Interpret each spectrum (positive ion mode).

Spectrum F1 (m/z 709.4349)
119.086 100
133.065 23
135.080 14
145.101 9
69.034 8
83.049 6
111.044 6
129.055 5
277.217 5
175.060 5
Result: By mass alone: 145.101 C11H13+, 135.080 C9H11O+, 129.055 C6H9O3+, 119.086 C9H11+, 111.044 C6H7O2+, 83.049 C5H7O+, 69.034 C4H5O+. Eluted at 11.3 min.

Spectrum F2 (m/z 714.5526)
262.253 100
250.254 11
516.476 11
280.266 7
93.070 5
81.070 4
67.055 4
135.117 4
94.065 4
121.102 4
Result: Tentatively the lipid HexCer 34:2;O3 (C40H75NO9, [M+H]+). Estimated probability 0.61. Eluted at 11.6 min.
Assigned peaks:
262.253 = C18H32N+
250.254 = C17H32N+
93.070 = C7H9+
81.070 = C6H9+
67.055 = C5H7+

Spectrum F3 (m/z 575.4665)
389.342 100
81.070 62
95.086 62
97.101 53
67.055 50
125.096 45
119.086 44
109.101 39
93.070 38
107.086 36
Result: Best ion formula, uncertain: C36H63O5+. The call may need more than this one scan. Estimated probability 0.65. Eluted at 11.8 min.
Assigned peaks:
389.342 = C26H45O2+
125.096 = C8H13O+
119.086 = C9H11+
109.101 = C8H13+
107.086 = C8H11+
97.101 = C7H13+
95.086 = C7H11+
93.070 = C7H9+
81.070 = C6H9+
67.055 = C5H7+

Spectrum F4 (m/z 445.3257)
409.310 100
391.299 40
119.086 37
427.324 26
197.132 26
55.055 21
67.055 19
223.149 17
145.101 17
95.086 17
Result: By mass alone: 145.101 C11H13+, 119.086 C9H11+, 95.086 C7H11+, 67.055 C5H7+, 55.055 C4H7+. Eluted at 11.8 min.

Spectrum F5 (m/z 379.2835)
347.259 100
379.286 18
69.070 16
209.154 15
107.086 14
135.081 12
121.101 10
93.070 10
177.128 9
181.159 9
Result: Ion C23H39O4+, likely [M+H]+ of C23H38O4; structure open. Estimated probability 0.82. Eluted at 11.9 min.
Assigned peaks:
379.286 = C23H39O4+ (precursor)
347.259 = C22H35O3+
209.154 = C13H21O2+
181.159 = C12H21O+
177.128 = C12H17O+
135.081 = C9H11O+
121.101 = C9H13+
107.086 = C8H11+
93.070 = C7H9+
69.070 = C5H9+

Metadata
Sample origin: Bacteroides thetaiotaomicron
Acquired on: Q Exactive
Study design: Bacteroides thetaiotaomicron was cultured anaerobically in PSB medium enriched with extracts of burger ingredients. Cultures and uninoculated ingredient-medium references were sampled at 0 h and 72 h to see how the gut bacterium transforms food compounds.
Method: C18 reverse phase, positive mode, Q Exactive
Extract: C18 SPE, methanol-water (1:1)
Time: 0 h
Medium: PSB
Treatment: Tomato extract
Strain: VPI-5482
Project: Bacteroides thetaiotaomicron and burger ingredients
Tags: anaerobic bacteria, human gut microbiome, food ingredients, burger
